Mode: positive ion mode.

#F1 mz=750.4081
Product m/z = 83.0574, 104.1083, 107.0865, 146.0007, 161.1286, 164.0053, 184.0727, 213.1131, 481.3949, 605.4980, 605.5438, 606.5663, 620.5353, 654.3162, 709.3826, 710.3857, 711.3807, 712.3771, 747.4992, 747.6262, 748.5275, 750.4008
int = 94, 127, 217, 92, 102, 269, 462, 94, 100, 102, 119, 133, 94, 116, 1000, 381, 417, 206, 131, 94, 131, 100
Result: By mass alone: 107.0865 C8H11+. No formula scored well. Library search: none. Eluted at 606 s.

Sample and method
Source given for the study: Homo sapiens
MS platform: maXis
Preparation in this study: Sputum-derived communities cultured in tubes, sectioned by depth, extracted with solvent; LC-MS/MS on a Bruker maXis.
Material: sputum culture section
Treatment: tobramycin
Data set: 3D WinCF Tubes
